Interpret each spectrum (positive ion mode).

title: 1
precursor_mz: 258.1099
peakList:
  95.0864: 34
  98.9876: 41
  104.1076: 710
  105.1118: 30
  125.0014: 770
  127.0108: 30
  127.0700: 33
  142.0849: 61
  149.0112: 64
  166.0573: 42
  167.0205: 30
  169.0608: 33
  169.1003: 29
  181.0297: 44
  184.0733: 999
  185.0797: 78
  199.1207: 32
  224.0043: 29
Tentative composition C8H21NO6P+. Class: Glycerophospholipids. Another ion of the same compound would help confirm this. Retention 0.3 min.
Peak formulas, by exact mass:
- m/z 184.0733 C5H15NO4P+
- m/z 104.1076 C5H14NO+

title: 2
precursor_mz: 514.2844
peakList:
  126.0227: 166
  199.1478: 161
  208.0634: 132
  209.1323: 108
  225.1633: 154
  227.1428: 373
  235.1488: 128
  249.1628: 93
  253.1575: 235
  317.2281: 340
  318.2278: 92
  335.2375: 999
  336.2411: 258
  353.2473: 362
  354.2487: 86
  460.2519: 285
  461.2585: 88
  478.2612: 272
[M+H]+ of C26H43NO7S; best candidate, uncertain: 7-oxo-taurodeoxycholate, CC(CCC(=O)NCCS(=O)(=O)O)C1CCC2C3C(=O)CC4CC(O)CCC4(C)C3CC(O)C12C. Class: Steroids and steroid derivatives. Retention 3.9 min.
Peak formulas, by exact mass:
- m/z 478.2612 C26H40NO5S+
- m/z 461.2585 C23H41O7S+
- m/z 460.2519 C26H38NO4S+
- m/z 353.2473 C24H33O2+
- m/z 335.2375 C24H31O+
- m/z 318.2278 C16H32NO5+
- m/z 249.1628 C19H21+
- m/z 235.1488 C18H19+
- m/z 227.1428 C16H19O+
- m/z 225.1633 C17H21+
- m/z 209.1323 C16H17+
- m/z 208.0634 C7H14NO4S+
- m/z 199.1478 C15H19+
- m/z 126.0227 C2H8NO3S+
Ranked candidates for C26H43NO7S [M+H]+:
- 7-oxo-taurodeoxycholate, CC(CCC(=O)NCCS(=O)(=O)O)C1CCC2C3C(=O)CC4CC(O)CCC4(C)C3CC(O)C12C: 70%
- not listed: 30%

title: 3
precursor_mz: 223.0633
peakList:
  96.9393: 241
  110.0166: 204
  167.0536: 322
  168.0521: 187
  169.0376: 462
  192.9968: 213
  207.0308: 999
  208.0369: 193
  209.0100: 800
Likely metal adduct ion. Retention 4.6 min.

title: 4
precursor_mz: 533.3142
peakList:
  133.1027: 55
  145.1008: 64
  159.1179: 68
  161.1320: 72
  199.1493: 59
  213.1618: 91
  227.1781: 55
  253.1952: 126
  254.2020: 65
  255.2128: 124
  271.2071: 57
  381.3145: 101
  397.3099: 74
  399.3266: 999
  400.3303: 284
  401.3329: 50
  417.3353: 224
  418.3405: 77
Composition C27H49O8S+; not identified further. Retention 4.7 min.

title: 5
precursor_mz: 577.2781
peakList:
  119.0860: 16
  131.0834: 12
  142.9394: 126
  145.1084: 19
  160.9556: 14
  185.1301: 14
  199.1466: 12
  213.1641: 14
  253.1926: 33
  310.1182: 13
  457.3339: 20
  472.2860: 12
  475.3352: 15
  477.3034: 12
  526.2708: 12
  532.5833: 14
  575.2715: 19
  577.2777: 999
Fragments with one fitting formula: 145.1084 C5H13N4O+, 119.0860 C9H11+. No formula scored well. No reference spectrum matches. Retention 4.7 min.

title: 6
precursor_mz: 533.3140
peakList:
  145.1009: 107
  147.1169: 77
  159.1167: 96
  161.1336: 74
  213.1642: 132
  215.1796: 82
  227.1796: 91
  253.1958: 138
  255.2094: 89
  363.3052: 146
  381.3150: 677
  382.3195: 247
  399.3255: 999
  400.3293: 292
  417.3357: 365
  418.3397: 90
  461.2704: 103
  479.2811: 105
Composition C27H49O8S+; not identified further. Retention 4.7 min.

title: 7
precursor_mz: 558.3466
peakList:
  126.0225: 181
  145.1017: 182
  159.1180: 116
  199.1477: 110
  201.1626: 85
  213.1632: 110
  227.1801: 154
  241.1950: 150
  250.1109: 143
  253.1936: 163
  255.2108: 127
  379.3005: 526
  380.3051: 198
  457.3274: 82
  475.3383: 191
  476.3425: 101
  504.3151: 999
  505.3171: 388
[M+H]+ of C29H51NO7S; a weak lead is CC(CCCC(C)C1CCC2C3C(O)CC4CC(O)CCC4(C)C3CC(O)C12C)C(=O)NCCS(=O)(=O)O or something close to it. Class: Steroids and steroid derivatives. Retention 4.7 min.
Peak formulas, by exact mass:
- m/z 504.3151 C29H46NO4S+
- m/z 476.3425 C25H50NO5S+
- m/z 379.3005 C27H39O+
- m/z 255.2108 C19H27+
- m/z 250.1109 C10H20NO4S+
- m/z 241.1950 C18H25+
- m/z 227.1801 C17H23+
- m/z 213.1632 C16H21+
- m/z 199.1477 C15H19+
- m/z 145.1017 C11H13+
- m/z 126.0225 C2H8NO3S+
Ranked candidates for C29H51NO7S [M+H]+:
- CC(CCCC(C)C1CCC2C3C(O)CC4CC(O)CCC4(C)C3CC(O)C12C)C(=O)NCCS(=O)(=O)O: 27%
- CC(CCCC(C)C1C(O)CC2C3C(O)CC4CC(O)CCC4(C)C3CCC21C)C(=O)NCCS(=O)(=O)O (in silico): 6%
- CC(CCCC(C)C1CCC2C3C(O)CC4CC(O)CC(O)C4(C)C3CCC12C)C(=O)NCCS(=O)(=O)O: 5%
- not listed: 62%

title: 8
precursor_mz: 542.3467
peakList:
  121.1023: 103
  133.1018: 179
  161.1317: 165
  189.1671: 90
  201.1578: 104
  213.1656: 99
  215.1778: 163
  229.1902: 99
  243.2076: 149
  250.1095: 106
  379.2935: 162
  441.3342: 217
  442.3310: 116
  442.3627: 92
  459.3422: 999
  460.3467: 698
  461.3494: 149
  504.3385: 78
Fragments with one fitting formula: 133.1018 C10H13+. No formula scored well. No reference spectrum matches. Retention 5.2 min.

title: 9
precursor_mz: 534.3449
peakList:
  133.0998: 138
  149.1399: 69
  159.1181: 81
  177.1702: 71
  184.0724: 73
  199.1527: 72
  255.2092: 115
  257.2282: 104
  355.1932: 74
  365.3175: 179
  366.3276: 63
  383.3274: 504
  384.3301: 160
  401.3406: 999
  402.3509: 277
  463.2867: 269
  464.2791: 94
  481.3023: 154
Fragments with one fitting formula: 149.1399 C5H17N4O+. No formula scored well. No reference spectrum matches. Retention 5.2 min.

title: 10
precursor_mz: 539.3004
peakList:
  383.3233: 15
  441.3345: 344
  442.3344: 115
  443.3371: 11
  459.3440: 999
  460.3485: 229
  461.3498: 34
Ion C27H48NaO7S+, likely [M+Na]+ of C27H48O7S; structure open. Class: Steroids and steroid derivatives. Retention 5.2 min.
Peak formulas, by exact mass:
- m/z 459.3440 C27H48NaO4+
- m/z 441.3345 C27H46NaO3+

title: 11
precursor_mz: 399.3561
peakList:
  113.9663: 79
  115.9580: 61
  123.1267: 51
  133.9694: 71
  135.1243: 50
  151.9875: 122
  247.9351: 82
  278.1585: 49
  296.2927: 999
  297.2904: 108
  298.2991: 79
Tentative composition C23H47N2O3+. A better scan would help confirm this. Retention 5.8 min.

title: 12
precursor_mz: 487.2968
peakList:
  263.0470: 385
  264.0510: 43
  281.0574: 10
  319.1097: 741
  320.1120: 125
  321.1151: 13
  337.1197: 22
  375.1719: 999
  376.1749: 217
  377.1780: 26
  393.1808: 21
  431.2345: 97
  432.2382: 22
[M+H]+ of C29H43O4P; best candidate, uncertain: CC(C)(C)c1cc2c(c(C(C)(C)C)c1)OP(=O)(O)Oc1c(cc(C(C)(C)C)cc1C(C)(C)C)C2. Class: Organic phosphoric acids and derivatives. Retention 6.8 min.
Peak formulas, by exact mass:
- m/z 431.2345 C25H36O4P+
- m/z 375.1719 C21H28O4P+
- m/z 319.1097 C17H20O4P+
- m/z 263.0470 C13H12O4P+
Ranked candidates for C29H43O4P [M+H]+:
- CC(C)(C)c1cc2c(c(C(C)(C)C)c1)OP(=O)(O)Oc1c(cc(C(C)(C)C)cc1C(C)(C)C)C2: 53%
- CC(C)(C)c1ccc2c(C(C)(C)C)c1Cc1c(C(C)(C)C)ccc(c1C(C)(C)C)OP(=O)(O)O2: 4%
- COP1(=O)Oc2c(cc(C(C)(C)C)cc2C(C)(C)C)-c2cc(C(C)(C)C)cc(C(C)(C)C)c2O1: 4%
- CC(C)(C)c1cc2c(c(C(C)(C)C)c1)Cc1c(cc(C(C)(C)C)cc1C(C)(C)C)OP(=O)(O)O2: 4%
- not listed: 35%

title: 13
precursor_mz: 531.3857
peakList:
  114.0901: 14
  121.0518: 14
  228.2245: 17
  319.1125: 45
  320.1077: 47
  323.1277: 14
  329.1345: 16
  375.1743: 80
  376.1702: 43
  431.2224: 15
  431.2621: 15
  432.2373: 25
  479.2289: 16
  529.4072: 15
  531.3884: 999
Tentative composition C27H56NaO8+. Another ion of the same compound would help confirm this. Retention 6.8 min.

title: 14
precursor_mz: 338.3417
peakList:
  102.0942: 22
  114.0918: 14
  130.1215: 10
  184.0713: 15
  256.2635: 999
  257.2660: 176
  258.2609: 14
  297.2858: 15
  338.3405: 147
[M+H]+ of C22H43NO; probably N-cyclohexylhexadecanamide, CCCCCCCCCCCCCCCC(=O)NC1CCCCC1 or a near isomer. Class: Fatty Acyls. Retention 8.0 min.
Peak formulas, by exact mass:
- m/z 338.3405 precursor
- m/z 256.2635 C16H34NO+
Ranked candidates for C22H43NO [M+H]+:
- N-cyclohexylhexadecanamide, CCCCCCCCCCCCCCCC(=O)NC1CCCCC1: 74%
- not listed: 26%

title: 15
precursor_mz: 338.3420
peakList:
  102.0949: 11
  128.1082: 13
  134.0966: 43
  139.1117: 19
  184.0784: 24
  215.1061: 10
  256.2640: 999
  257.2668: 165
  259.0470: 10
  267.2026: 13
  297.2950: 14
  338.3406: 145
[M+H]+ of C22H43NO; probably N-cyclohexylhexadecanamide, CCCCCCCCCCCCCCCC(=O)NC1CCCCC1 or a near isomer. Class: Fatty Acyls. Retention 8.1 min.
Peak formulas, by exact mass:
- m/z 338.3406 precursor
- m/z 256.2640 C16H34NO+
Ranked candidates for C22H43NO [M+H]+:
- N-cyclohexylhexadecanamide, CCCCCCCCCCCCCCCC(=O)NC1CCCCC1: 74%
- not listed: 26%

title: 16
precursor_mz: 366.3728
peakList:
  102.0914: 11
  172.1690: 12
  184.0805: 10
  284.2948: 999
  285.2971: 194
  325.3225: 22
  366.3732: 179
[M+H]+ of C24H47NO; probably N-cyclohexyloctadecanamide, CCCCCCCCCCCCCCCCCC(=O)NC1CCCCC1 or a near isomer. Class: Fatty Acyls. Retention 8.5 min.
Peak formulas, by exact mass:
- m/z 366.3732 precursor
- m/z 284.2948 C18H38NO+
Ranked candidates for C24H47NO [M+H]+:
- N-cyclohexyloctadecanamide, CCCCCCCCCCCCCCCCCC(=O)NC1CCCCC1: 78%
- not listed: 22%

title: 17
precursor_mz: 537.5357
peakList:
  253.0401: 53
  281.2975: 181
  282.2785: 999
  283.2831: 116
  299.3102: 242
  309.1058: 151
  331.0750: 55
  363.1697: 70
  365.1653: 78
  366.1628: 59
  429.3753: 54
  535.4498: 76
Ion C34H69N2O2+, likely [M+H]+ of C34H68N2O2; structure open. A better scan would help confirm this. Retention 8.8 min.
Peak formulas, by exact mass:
- m/z 282.2785 C18H36NO+
Ranked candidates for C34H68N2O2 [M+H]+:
- N-[2-(hexadecanoylamino)ethyl]hexadecanamide, CCCCCCCCCCCCCCCC(=O)NCCNC(=O)CCCCCCCCCCCCCCC: 41%
- 2-hexyl-N-[2-(2-hexyldecanoylamino)ethyl]decanamide, CCCCCCCCC(CCCCCC)C(=O)NCCNC(=O)C(CCCCCC)CCCCCCCC: 4%
- not listed: 55%

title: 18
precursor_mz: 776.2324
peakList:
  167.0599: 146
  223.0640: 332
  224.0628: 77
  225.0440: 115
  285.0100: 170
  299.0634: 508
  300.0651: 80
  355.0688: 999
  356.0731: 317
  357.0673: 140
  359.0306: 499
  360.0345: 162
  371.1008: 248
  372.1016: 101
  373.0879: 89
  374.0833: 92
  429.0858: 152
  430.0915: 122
Likely siloxane background ion. Retention 8.8 min.

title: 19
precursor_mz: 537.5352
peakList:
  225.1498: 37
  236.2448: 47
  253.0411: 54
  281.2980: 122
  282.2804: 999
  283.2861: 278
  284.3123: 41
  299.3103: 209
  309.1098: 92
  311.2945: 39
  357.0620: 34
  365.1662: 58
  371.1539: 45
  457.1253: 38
Ion C34H69N2O2+, likely [M+H]+ of C34H68N2O2; structure open. A better scan would help confirm this. Retention 8.9 min.
Peak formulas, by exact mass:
- m/z 282.2804 C18H36NO+
Ranked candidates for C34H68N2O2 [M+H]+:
- N-[2-(hexadecanoylamino)ethyl]hexadecanamide, CCCCCCCCCCCCCCCC(=O)NCCNC(=O)CCCCCCCCCCCCCCC: 41%
- 2-hexyl-N-[2-(2-hexyldecanoylamino)ethyl]decanamide, CCCCCCCCC(CCCCCC)C(=O)NCCNC(=O)C(CCCCCC)CCCCCCCC: 4%
- not listed: 55%

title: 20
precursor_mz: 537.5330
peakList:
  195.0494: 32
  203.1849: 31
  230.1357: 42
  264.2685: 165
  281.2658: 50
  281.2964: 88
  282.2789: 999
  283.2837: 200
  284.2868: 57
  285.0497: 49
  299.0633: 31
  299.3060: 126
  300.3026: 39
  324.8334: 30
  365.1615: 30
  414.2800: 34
Ion C34H69N2O2+, likely [M+H]+ of C34H68N2O2; structure open. A better scan would help confirm this. Retention 9.4 min.
Peak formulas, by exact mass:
- m/z 299.3060 C18H39N2O+
- m/z 282.2789 C18H36NO+
- m/z 281.2964 C18H37N2+
- m/z 264.2685 C18H34N+
Ranked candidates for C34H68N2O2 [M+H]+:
- N-[2-(hexadecanoylamino)ethyl]hexadecanamide, CCCCCCCCCCCCCCCC(=O)NCCNC(=O)CCCCCCCCCCCCCCC: 47%
- not listed: 53%

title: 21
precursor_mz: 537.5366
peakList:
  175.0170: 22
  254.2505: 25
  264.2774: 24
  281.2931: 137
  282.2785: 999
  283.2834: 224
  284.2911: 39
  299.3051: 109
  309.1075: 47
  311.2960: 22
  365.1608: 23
[M+H]+ of C34H68N2O2; a weak lead is N-(1-amino-3-hydroxyoctadec-4-en-2-yl)hexadecanamide, CCCCCCCCCCCCCC=CC(O)C(CN)NC(=O)CCCCCCCCCCCCCCC or something close to it. A better scan would help confirm this. Retention 9.4 min.
Peak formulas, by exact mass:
- m/z 299.3051 C18H39N2O+
- m/z 282.2785 C18H36NO+
Ranked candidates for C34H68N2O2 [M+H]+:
- N-(1-amino-3-hydroxyoctadec-4-en-2-yl)hexadecanamide, CCCCCCCCCCCCCC=CC(O)C(CN)NC(=O)CCCCCCCCCCCCCCC: 54%
- not listed: 46%

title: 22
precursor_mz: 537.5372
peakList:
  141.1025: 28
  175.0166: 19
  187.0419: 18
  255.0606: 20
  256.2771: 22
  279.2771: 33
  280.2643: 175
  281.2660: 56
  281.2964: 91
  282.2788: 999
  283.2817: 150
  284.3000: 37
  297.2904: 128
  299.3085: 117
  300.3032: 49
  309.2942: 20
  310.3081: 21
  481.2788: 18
Ion C34H69N2O2+, likely [M+H]+ of C34H68N2O2; structure open. Retention 9.6 min.
Peak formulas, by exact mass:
- m/z 297.2904 C18H37N2O+
- m/z 282.2788 C18H36NO+
- m/z 281.2964 C18H37N2+
- m/z 280.2643 C18H34NO+
Ranked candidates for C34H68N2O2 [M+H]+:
- N-[2-(hexadecanoylamino)ethyl]hexadecanamide, CCCCCCCCCCCCCCCC(=O)NCCNC(=O)CCCCCCCCCCCCCCC: 50%
- not listed: 50%

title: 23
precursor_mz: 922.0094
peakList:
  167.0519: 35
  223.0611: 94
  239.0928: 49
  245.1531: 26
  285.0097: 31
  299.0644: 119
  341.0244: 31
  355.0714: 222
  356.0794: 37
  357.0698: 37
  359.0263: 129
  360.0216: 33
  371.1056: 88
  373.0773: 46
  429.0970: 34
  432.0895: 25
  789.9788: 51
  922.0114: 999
Likely siloxane background ion. A better scan would help confirm this. Retention 9.6 min.

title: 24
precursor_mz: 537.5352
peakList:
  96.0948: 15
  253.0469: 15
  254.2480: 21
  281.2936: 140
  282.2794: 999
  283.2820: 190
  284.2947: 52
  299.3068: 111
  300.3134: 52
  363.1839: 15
[M+H]+ of C34H68N2O2; a weak lead is N-[2-(hexadecanoylamino)ethyl]hexadecanamide, CCCCCCCCCCCCCCCC(=O)NCCNC(=O)CCCCCCCCCCCCCCC or something close to it. Class: Fatty Acyls. Retention 9.7 min.
Peak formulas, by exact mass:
- m/z 299.3068 C18H39N2O+
- m/z 284.2947 C18H38NO+
- m/z 282.2794 C18H36NO+
Ranked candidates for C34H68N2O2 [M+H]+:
- N-[2-(hexadecanoylamino)ethyl]hexadecanamide, CCCCCCCCCCCCCCCC(=O)NCCNC(=O)CCCCCCCCCCCCCCC: 50%
- not listed: 50%

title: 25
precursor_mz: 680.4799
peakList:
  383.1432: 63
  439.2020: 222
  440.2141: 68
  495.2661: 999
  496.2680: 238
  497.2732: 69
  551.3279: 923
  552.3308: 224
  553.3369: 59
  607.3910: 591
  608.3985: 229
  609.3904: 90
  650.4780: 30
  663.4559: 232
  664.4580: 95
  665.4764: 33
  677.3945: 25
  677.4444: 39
Likely Tris(2,4-di-tert-butylphenyl)phosphate, CC(C)(C)c1ccc(OP(=O)(Oc2ccc(C(C)(C)C)cc2C(C)(C)C)Oc2ccc(C(C)(C)C)cc2C(C)(C)C)c(C(C)(C)C)c1 (C42H63O4P, [M+NH4]+). Class: Organic phosphoric acids and derivatives. Retention 9.8 min.
Peak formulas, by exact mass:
- m/z 663.4559 C42H64O4P+
- m/z 608.3985 C38H57O4P+•
- m/z 607.3910 C38H56O4P+
- m/z 551.3279 C34H48O4P+
- m/z 495.2661 C30H40O4P+
- m/z 439.2020 C26H32O4P+
Ranked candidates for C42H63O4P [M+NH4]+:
- Tris(2,4-di-tert-butylphenyl)phosphate, CC(C)(C)c1ccc(OP(=O)(Oc2ccc(C(C)(C)C)cc2C(C)(C)C)Oc2ccc(C(C)(C)C)cc2C(C)(C)C)c(C(C)(C)C)c1: 80%
- not listed: 20%

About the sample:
Species named by the depositors: Chordata
Mass spectrometer: maXis
Extract: methanol (100%)
Material: feces (bile acid extract)
Health: no disease reported
Animal group: fish
Method: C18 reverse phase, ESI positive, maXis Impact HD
Title: TEST Bile Acids
Accession: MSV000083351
